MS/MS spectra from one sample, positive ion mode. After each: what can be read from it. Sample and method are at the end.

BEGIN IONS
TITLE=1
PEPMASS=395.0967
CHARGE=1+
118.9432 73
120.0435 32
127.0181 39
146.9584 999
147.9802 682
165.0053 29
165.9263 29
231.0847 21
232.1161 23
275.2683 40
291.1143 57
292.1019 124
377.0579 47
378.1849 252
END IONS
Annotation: Composition C18H19O10+; not identified further. A better scan would help confirm this. Much of the strong signal is not assigned to this ion. Elutes at 57.5 min. Collision energy 35.

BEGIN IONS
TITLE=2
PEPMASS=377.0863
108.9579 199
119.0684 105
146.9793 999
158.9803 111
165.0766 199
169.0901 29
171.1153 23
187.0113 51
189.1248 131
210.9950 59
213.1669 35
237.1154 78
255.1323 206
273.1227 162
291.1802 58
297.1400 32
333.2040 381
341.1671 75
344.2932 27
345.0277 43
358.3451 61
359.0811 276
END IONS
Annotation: Ion formula probably C18H17O9+. Another ion of the same compound would help confirm this. Much of the strong signal is not assigned to this ion. Elutes at 57.2 min. Collision energy 35.

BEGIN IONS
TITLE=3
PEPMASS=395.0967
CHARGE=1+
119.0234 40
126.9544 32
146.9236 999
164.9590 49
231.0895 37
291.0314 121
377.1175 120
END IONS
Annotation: Composition C18H19O10+; not identified further. A better scan would help confirm this. Much of the strong signal is not assigned to this ion. Elutes at 57.4 min. Collision energy 35.

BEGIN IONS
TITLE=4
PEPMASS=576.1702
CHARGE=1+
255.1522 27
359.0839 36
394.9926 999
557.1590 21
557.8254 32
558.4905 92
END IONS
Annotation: Unassigned. Elutes at 57.4 min. Collision energy 35.

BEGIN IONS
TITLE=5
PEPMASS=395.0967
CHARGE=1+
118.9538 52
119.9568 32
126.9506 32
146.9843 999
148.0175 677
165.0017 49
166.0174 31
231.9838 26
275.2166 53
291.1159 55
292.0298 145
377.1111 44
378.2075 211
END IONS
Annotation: Composition C18H19O10+; not identified further. A better scan would help confirm this. Much of the strong signal is not assigned to this ion. Elutes at 57.5 min. Collision energy 35.

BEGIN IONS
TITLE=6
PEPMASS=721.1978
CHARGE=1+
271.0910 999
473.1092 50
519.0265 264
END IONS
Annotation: Tentative formulas, best first: C34H33N4O14+, score 0.10. Elutes at 57.3 min. Collision energy 35.

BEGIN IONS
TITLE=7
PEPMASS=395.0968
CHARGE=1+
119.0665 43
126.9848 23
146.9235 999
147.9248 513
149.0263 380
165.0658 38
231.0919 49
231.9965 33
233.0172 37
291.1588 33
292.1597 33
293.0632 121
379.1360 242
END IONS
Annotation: Composition C18H19O10+; not identified further. A better scan would help confirm this. Much of the strong signal is not assigned to this ion. Elutes at 57.2 min. Collision energy 35.

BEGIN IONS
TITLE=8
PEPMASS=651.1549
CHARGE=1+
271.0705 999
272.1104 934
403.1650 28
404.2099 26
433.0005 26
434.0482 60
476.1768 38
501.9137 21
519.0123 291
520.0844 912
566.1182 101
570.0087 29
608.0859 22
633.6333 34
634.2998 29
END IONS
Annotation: Composition C29H31O17+; not identified further. A better scan would help confirm this. Estimated probability 0.98. Elutes at 57.7 min. Collision energy 35.
Fragment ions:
  520.0844 C23H20O14+•

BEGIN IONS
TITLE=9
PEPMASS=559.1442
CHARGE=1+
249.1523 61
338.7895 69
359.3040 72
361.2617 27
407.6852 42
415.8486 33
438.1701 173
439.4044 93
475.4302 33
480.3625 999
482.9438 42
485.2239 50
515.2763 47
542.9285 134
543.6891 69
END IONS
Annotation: Ion formula probably C27H27O13+. A better scan would help confirm this. Much of the strong signal is not assigned to this ion. Elutes at 57.1 min. Collision energy 35.

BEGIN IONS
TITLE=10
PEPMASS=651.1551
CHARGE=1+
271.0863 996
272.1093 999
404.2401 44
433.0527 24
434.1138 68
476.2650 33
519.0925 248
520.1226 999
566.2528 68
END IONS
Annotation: Composition C29H31O17+; not identified further. A better scan would help confirm this. Estimated probability 0.98. Elutes at 57.7 min. Collision energy 35.
Fragment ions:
  519.0925 C27H19O11+
  520.1226 C24H24O13+•

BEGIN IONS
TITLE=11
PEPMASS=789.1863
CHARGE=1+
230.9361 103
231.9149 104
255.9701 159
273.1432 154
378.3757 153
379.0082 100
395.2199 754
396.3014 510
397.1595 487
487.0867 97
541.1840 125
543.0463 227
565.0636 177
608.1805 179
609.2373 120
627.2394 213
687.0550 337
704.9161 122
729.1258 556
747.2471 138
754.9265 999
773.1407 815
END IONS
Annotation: Ion formula probably C36H37O20+. A better scan would help confirm this. Much of the strong signal is not assigned to this ion. Elutes at 57.1 min. Collision energy 35.

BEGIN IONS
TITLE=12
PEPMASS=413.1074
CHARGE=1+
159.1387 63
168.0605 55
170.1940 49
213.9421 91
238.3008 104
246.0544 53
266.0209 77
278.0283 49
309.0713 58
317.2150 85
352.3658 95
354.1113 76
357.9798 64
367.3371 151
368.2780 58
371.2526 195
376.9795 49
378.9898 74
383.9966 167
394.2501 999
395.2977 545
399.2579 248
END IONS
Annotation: Ion formula probably C18H21O11+. Another ion of the same compound would help confirm this. Much of the strong signal is not assigned to this ion. Elutes at 57.3 min. Collision energy 35.

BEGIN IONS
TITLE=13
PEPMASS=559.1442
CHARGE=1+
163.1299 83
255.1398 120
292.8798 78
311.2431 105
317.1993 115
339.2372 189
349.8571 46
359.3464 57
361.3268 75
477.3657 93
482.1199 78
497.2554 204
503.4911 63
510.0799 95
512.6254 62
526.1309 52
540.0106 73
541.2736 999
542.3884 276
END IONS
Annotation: Ion formula probably C27H27O13+. A better scan would help confirm this. Much of the strong signal is not assigned to this ion. Elutes at 57.2 min. Collision energy 35.

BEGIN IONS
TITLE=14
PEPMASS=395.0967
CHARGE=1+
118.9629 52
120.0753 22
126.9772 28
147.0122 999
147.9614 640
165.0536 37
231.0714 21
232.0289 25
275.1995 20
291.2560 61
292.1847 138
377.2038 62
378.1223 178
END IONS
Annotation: Composition C18H19O10+; not identified further. A better scan would help confirm this. Elutes at 57.4 min. Collision energy 35.

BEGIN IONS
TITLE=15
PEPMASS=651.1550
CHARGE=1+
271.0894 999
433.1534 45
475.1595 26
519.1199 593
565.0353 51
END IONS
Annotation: Composition C29H31O17+; not identified further. A better scan would help confirm this. Much of the strong signal is not assigned to this ion. Elutes at 57.5 min. Collision energy 35.

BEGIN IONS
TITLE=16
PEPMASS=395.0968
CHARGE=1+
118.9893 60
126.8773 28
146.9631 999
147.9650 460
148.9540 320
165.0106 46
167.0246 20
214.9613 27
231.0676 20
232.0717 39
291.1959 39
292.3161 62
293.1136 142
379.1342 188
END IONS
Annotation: Composition C18H19O10+; not identified further. A better scan would help confirm this. Much of the strong signal is not assigned to this ion. Elutes at 57.1 min. Collision energy 35.

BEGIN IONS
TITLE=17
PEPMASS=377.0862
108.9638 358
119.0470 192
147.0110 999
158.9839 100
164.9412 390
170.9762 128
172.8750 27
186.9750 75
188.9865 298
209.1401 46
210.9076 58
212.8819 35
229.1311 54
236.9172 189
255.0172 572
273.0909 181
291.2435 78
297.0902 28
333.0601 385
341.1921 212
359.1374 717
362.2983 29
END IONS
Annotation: Ion formula probably C18H17O9+. Another ion of the same compound would help confirm this. Much of the strong signal is not assigned to this ion. Elutes at 57.3 min. Collision energy 35.

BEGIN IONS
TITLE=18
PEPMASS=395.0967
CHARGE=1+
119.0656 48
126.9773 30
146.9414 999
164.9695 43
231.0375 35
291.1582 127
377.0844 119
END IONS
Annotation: Composition C18H19O10+; not identified further. A better scan would help confirm this. Much of the strong signal is not assigned to this ion. Elutes at 57.4 min. Collision energy 35.

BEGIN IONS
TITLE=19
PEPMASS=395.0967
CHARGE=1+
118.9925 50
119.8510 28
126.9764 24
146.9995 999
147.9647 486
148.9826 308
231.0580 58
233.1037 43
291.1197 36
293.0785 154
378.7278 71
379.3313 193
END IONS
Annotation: Composition C18H19O10+; not identified further. A better scan would help confirm this. Much of the strong signal is not assigned to this ion. Elutes at 57.2 min. Collision energy 35.

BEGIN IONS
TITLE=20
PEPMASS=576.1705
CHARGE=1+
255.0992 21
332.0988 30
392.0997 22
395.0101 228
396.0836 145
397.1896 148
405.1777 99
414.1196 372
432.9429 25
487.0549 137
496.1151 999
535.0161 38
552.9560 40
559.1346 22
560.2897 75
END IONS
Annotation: Ion formula probably C27H30NO13+. Another ion of the same compound would help confirm this. Much of the strong signal is not assigned to this ion. Elutes at 57.2 min. Collision energy 35.

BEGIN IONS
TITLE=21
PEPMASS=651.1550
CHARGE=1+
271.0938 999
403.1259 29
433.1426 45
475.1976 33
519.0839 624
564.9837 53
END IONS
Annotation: Composition C29H31O17+; not identified further. A better scan would help confirm this. Elutes at 57.5 min. Collision energy 35.

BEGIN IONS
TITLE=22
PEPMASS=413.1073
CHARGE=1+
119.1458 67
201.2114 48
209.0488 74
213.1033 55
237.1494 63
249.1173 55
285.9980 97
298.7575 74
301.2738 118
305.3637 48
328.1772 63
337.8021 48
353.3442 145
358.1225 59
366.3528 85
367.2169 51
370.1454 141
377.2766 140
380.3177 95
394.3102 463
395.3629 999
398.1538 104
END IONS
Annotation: Ion formula probably C18H21O11+. Another ion of the same compound would help confirm this. Much of the strong signal is not assigned to this ion. Elutes at 57.3 min. Collision energy 35.

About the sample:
Listed for the study as a whole: Petroselinum crispum, blank sample
Mass spectrometer: LTQ-FT (Thermo Fisher Scientific)
Run details: tissue: shoot; treatment: greenhouse grown, 34S labeled; organism: Petroselinum crispum; cultivar: Paramount
Study: LC-MS analysis of parsley
Accession: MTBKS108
